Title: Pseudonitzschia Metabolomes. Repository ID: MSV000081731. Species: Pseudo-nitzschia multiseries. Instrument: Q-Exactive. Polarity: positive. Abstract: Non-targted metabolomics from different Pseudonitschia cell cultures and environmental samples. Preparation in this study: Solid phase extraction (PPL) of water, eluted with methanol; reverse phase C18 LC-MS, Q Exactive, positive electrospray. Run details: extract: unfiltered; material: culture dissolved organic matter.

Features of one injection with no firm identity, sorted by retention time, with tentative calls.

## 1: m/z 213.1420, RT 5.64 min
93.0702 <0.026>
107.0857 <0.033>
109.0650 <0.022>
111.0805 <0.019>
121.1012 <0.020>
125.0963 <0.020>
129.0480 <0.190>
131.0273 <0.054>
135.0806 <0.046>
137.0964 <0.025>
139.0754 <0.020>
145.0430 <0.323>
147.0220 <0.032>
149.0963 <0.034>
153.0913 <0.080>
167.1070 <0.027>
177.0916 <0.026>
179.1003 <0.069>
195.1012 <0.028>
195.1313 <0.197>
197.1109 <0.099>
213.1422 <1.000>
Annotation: Mass differences fit H2O to 195.1313. Fragments with one fitting formula: 121.1012 C9H13+, 107.0857 C8H11+, 93.0702 C7H9+.

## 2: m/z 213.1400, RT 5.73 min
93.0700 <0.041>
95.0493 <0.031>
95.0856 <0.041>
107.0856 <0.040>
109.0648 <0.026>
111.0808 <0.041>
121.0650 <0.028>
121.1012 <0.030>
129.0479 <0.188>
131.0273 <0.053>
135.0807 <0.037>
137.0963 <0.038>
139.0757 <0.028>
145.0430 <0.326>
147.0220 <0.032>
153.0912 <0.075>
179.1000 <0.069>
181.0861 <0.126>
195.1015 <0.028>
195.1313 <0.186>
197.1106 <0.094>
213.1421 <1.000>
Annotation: Fragments with one fitting formula: 121.1012 C9H13+, 107.0856 C8H11+, 95.0856 C7H11+, 93.0700 C7H9+.

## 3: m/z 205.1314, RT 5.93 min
123.0804 <0.046> [C8H11O+ loss of C2H7N2Na]
131.0862 <0.029> [C10H11+ loss of H7N2NaO]
138.0191 <0.027>
145.0648 <0.034>
145.1014 <0.050>
159.0813 <0.027>
159.1175 <0.048>
163.1128 <0.030>
177.0920 <0.026>
178.1205 <0.695> [C9H17NNaO+ loss of HCN]
187.1114 <0.042>
196.1317 <0.022>
205.1322 <1.000> [C10H18N2NaO+ precursor]
Annotation: Best ion formula, uncertain: C10H18N2NaO+. Confidence 0.73.

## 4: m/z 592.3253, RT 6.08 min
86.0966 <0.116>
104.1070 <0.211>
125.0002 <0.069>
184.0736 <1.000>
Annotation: Formula candidates: C28H51NO10P+ (92% of fragment height); C33H47NNaO7+ (96% of fragment height). Top candidate: [M+H]+ of C28H50NO10P. If C28H51NO10P+: fragments: 184.0736 C5H15NO4P+, 125.0002 C2H6O4P+, 104.1070 C5H14NO+, 86.0966 C5H12N+.

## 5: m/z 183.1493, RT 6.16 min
83.0494 <0.113> [C5H7O+]
84.0810 <0.030>
85.0649 <0.051> [C5H9O+ loss of C5H10N2]
95.0855 <0.047> [C7H11+ loss of C3H8N2O]
100.0758 <1.000> [C5H10NO+ loss of C5H9N]
109.0649 <0.046> [C7H9O+ loss of C3H10N2]
113.9638 <0.280>
123.0805 <0.110> [C8H11O+ loss of C2H8N2]
131.9743 <0.170>
141.9589 <0.052>
156.1385 <0.456> [C9H18NO+ loss of HCN]
159.9694 <0.078>
183.1494 <0.087> [C10H19N2O+ precursor]
Annotation: Likely formula C10H18N2O ([M+H]+, ion C10H19N2O+). Confidence 0.80.

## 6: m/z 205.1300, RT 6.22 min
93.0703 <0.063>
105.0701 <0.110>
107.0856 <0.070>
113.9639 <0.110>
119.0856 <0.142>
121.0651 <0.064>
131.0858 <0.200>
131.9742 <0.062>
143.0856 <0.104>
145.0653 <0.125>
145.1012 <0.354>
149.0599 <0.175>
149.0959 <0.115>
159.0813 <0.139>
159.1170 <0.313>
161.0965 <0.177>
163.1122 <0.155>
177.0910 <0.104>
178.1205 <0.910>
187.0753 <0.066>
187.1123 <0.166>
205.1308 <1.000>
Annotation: Fragments with one fitting formula: 107.0856 C8H11+, 93.0703 C7H9+.

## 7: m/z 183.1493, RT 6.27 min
81.0700 <0.039>
83.0494 <0.120> [C5H7O+]
84.0809 <0.030>
85.0649 <0.050> [C5H9O+ loss of C5H10N2]
90.9478 <0.035>
95.0856 <0.168> [C7H11+ loss of C3H8N2O]
100.0758 <1.000> [C5H10NO+ loss of C5H9N]
109.0648 <0.070> [C7H9O+ loss of C3H10N2]
109.1012 <0.041> [C8H13+ loss of C2H6N2O]
113.9638 <0.396>
119.0856 <0.039>
123.0805 <0.412> [C8H11O+ loss of C2H8N2]
131.9744 <0.217>
137.0963 <0.090> [C9H13O+ loss of CH6N2]
141.9587 <0.073>
156.1385 <0.451> [C9H18NO+ loss of HCN]
159.9694 <0.096>
165.0916 <0.042>
183.1493 <0.078> [C10H19N2O+ precursor]
Annotation: Likely formula C10H18N2O ([M+H]+, ion C10H19N2O+). Confidence 0.80.

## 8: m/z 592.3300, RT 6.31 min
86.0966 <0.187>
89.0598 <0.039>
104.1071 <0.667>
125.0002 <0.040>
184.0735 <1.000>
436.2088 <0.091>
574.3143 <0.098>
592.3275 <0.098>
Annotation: Fragments with one fitting formula: 104.1071 C5H14NO+, 86.0966 C5H12N+. Possible markers: 104.1071 (choline).

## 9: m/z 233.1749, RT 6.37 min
81.0701 <0.293> [C6H9+]
97.0650 <0.147> [C6H9O+]
99.0805 <0.187> [C6H11O+]
105.0701 <0.173> [C8H9+]
115.0753 <0.210> [C6H11O2+]
119.0857 <0.202> [C9H11+]
131.0854 <0.227> [C10H11+]
145.1012 <0.322> [C11H13+ loss of CH12O4]
147.0806 <0.161>
147.1169 <0.146> [C11H15+ loss of CH10O4]
157.1229 <0.180> [C9H17O2+ loss of C3H8O2]
159.1169 <0.213>
173.0968 <0.232>
173.1328 <0.200>
175.1120 <0.397>
187.1122 <0.260>
187.1477 <0.187>
191.1426 <0.164>
197.1328 <0.168>
215.1071 <0.164>
215.1443 <0.328>
233.1737 <1.000> [C12H25O4+ precursor]
Annotation: The ion is C12H25O4+. A better scan would help confirm this. Confidence 0.97.

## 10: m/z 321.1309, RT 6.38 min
107.0858 <0.008> [C8H11+]
109.0649 <0.008> [C7H9O+]
123.0804 <0.012> [C8H11O+]
145.1012 <0.011> [C11H13+]
159.1169 <0.009> [C12H15+]
171.1169 <0.009> [C13H15+]
173.0965 <0.009> [C12H13O+]
179.0708 <0.007> [C10H11O3+]
187.1118 <0.009> [C13H15O+]
189.1279 <0.008> [C13H17O+]
199.1116 <0.007> [C14H15O+]
237.1579 <0.039>
243.1022 <0.008> [C15H15O3+ loss of H7NaO3]
243.1376 <0.008>
261.1106 <0.009> [C13H18NaO4+ loss of C2H4O2]
261.1481 <0.012>
263.1258 <0.045> [C13H20NaO4+ loss of C2H2O2]
275.1642 <0.009>
285.1486 <0.013>
303.1219 <0.007>
303.1583 <0.027>
321.1308 <1.000> [C15H22NaO6+ precursor]
Annotation: Best ion formula, uncertain: C15H22NaO6+. Confidence 0.84.

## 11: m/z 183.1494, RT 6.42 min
81.0702 <0.046> [C6H9+]
83.0493 <0.102> [C5H7O+]
84.0810 <0.035>
85.0649 <0.032>
90.9478 <0.049>
95.0857 <0.110> [C7H11+ loss of C3H8N2O]
100.0758 <1.000> [C5H10NO+ loss of C5H9N]
105.0701 <0.035>
107.0857 <0.031>
109.0649 <0.049> [C7H9O+ loss of C3H10N2]
109.1016 <0.049> [C8H13+ loss of C2H6N2O]
113.9638 <0.556>
119.0856 <0.033>
123.0807 <0.211> [C8H11O+ loss of C2H8N2]
123.1172 <0.049> [C9H15+ loss of CH4N2O]
131.9744 <0.276>
137.0963 <0.075> [C9H13O+ loss of CH6N2]
141.9588 <0.092>
156.1386 <0.394> [C9H18NO+ loss of HCN]
159.9694 <0.144>
165.0909 <0.040>
183.1498 <0.076> [C10H19N2O+ precursor]
Annotation: Likely formula C10H18N2O ([M+H]+, ion C10H19N2O+). Confidence 0.80.

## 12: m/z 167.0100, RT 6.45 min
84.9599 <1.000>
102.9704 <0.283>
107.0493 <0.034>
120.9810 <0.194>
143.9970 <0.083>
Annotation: Likely calcium adduct ion: CaC3H8N2O2Na+. Confidence 0.86.

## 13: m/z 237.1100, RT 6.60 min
93.0689 <0.115>
99.0442 <0.113> [C5H7O2+]
109.0649 <0.142> [C7H9O+]
119.0856 <0.103> [C9H11+]
121.0649 <0.160> [C8H9O+]
121.1012 <0.119> [C9H13+]
123.0805 <0.541> [C8H11O+]
131.0857 <0.128> [C10H11+]
133.1013 <0.121> [C10H13+]
135.0805 <0.173> [C9H11O+]
137.0599 <0.196> [C8H9O2+]
139.0755 <0.140> [C8H11O2+ loss of C3H7NaO2]
153.0912 <0.167> [C9H13O2+ loss of C2H5NaO2]
159.1171 <1.000>
161.0963 <0.140> [C11H13O+ loss of H5NaO3]
163.0755 <0.317> [C10H11O2+ loss of CH7NaO2]
173.1328 <0.119>
177.1276 <0.320>
181.0861 <0.558> [C10H13O3+ loss of CH5NaO]
191.1431 <0.091>
219.1383 <0.359>
237.1125 <0.758> [C11H18NaO4+ precursor]
Annotation: Best ion formula, uncertain: C11H18NaO4+. The call may need more than this one scan. Confidence 0.68.

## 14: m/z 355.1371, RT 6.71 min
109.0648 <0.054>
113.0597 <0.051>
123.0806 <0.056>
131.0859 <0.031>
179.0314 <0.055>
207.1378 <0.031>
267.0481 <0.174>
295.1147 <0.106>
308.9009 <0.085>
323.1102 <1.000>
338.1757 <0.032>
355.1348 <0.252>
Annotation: Mass differences fit CH4O to 323.1102. Fragments with one fitting formula: 123.0806 C8H11O+, 113.0597 C6H9O2+, 109.0648 C7H9O+. Formula candidates: C21H23O3S+ (79% of fragment height); C15H24NaO8+ (84% of fragment height).

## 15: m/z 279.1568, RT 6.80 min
95.0492 <0.036> [C6H7O+]
105.0702 <0.035> [C8H9+]
109.0648 <0.033> [C7H9O+]
109.1013 <0.136> [C8H13+]
119.0858 <0.043> [C9H11+]
123.0443 <0.092> [C7H7O2+]
123.0806 <0.054> [C8H11O+]
135.0806 <0.034> [C9H11O+]
137.0963 <0.041> [C9H13O+]
145.1013 <0.050> [C11H13+]
159.1174 <0.037> [C12H15+]
173.0962 <0.034> [C12H13O+]
177.0921 <0.033> [C11H13O2+]
201.0911 <0.044>
201.1281 <0.033> [C14H17O+ loss of H7NaO3]
205.0859 <0.040>
219.1016 <0.032>
219.1387 <0.034> [C14H19O2+ loss of H5NaO2]
233.1533 <0.050>
243.1387 <0.032>
261.1482 <0.075>
279.1570 <1.000> [C14H24NaO4+ precursor]
Annotation: Best ion formula, uncertain: C14H24NaO4+. The call may need more than this one scan. Confidence 0.52.

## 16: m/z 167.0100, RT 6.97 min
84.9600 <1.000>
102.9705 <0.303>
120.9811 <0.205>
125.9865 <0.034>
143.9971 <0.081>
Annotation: Likely calcium adduct ion: CaC3H8N2O2Na+. Confidence 0.86.

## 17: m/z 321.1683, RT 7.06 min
93.0698 <0.029> [C7H9+]
105.0700 <0.029> [C8H9+]
109.0650 <0.052> [C7H9O+]
111.0443 <0.028> [C6H7O2+]
123.0808 <0.060> [C8H11O+]
131.0860 <0.045> [C10H11+]
133.1012 <0.049> [C10H13+]
145.1013 <0.067> [C11H13+]
151.0760 <0.029> [C9H11O2+]
163.1124 <0.046> [C11H15O+]
177.0915 <0.031> [C11H13O2+]
215.1426 <0.029> [C15H19O+]
229.1575 <0.052> [C14H22NaO+ loss of C2H4O4]
233.1159 <0.029> [C12H18NaO3+ loss of C4H8O2]
233.1541 <0.045> [C15H21O2+ loss of CH5NaO3]
257.1539 <0.055>
261.1485 <0.030> [C16H21O3+ loss of H5NaO2]
263.1263 <0.049> [C13H20NaO4+ loss of C3H6O]
275.1654 <0.046>
283.1507 <0.064>
303.1584 <0.135>
321.1679 <1.000> [C16H26NaO5+ precursor]
Annotation: Best ion formula, uncertain: C16H26NaO5+. A better scan would help confirm this. Confidence 0.81.

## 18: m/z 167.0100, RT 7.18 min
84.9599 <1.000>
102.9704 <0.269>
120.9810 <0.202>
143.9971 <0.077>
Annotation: Likely calcium adduct ion: CaC3H8N2O2Na+. Confidence 0.86.

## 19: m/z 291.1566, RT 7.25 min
93.0703 <0.020> [C7H9+]
99.0442 <0.018> [C5H7O2+]
111.0442 <0.050> [C6H7O2+]
119.0858 <0.019> [C9H11+]
123.0807 <0.053> [C8H11O+]
153.0551 <0.019> [C8H9O3+]
157.1015 <0.019> [C12H13+]
161.0963 <0.020> [C11H13O+]
162.0554 <0.025>
171.1171 <0.064> [C13H15+]
187.1123 <0.021> [C13H15O+]
203.1413 <0.226> [C12H20NaO+ loss of C3H4O3]
211.1485 <0.091>
213.1286 <0.022> [C15H17O+ loss of H7NaO3]
217.1233 <0.020> [C14H17O2+ loss of CH7NaO2]
229.1571 <0.103> [C14H22NaO+ loss of CH2O3]
231.1024 <0.022>
231.1382 <0.040> [C15H19O2+ loss of H5NaO2]
245.1520 <0.078> [C14H22NaO2+ loss of CH2O2]
249.1859 <0.039>
273.1470 <0.187> [C15H22NaO3+ loss of H2O]
291.1574 <1.000> [C15H24NaO4+ precursor]
Annotation: Best ion formula, uncertain: C15H24NaO4+. A better scan would help confirm this. Confidence 0.71.

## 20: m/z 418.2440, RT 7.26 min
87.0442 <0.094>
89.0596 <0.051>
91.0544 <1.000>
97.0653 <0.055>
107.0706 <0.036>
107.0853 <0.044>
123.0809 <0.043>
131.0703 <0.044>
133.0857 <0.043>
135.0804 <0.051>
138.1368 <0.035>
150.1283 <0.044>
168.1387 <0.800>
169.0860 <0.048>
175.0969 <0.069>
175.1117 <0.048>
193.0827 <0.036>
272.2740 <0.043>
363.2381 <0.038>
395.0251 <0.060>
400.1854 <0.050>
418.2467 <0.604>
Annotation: Formula candidates: C20H36NO8+ (85% of fragment height). If C20H36NO8+: main product ions: 175.1117 C12H15O+, 175.0969 C8H15O4+, 169.0860 C9H13O3+, 168.1387 C10H18NO+, 150.1283 C10H16N+, 135.0804 C9H11O+, 133.0857 C6H13O3+, 131.0703 C6H11O3+, 123.0809 C8H11O+, 107.0853 C8H11+, 97.0653 C6H9O+, 91.0544 C7H7+, 89.0596 C4H9O2+, 87.0442 C4H7O2+.

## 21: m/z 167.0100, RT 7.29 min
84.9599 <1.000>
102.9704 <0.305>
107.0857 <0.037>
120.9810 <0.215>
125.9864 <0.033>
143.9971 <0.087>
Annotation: Likely calcium adduct ion: CaC3H8N2O2Na+. Confidence 0.86.

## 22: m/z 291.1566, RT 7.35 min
79.0545 <0.019> [C6H7+]
81.0702 <0.116> [C6H9+]
87.0442 <0.017> [C4H7O2+]
87.0806 <0.013>
97.0650 <0.066> [C6H9O+]
99.0806 <0.189> [C6H11O+]
101.0963 <0.044> [C6H13O+]
115.0756 <0.301> [C6H11O2+]
117.0912 <0.101> [C6H13O2+]
119.0858 <0.014> [C9H11+]
121.1014 <0.017> [C9H13+]
123.0805 <0.012>
157.1227 <0.343> [C9H17O2+]
175.1335 <0.026> [C9H19O3+]
203.1050 <0.034> [C11H16NaO2+ loss of C4H8O2]
203.1410 <0.049> [C12H20NaO+ loss of C3H4O3]
231.1006 <0.017>
231.1384 <0.017> [C15H19O2+ loss of H5NaO2]
245.1528 <0.022>
249.1851 <0.026>
273.1474 <0.043> [C15H22NaO3+ loss of H2O]
291.1566 <1.000> [C15H24NaO4+ precursor]
Annotation: Likely formula C15H24O4 ([M+Na]+, ion C15H24NaO4+). Confidence 0.76.
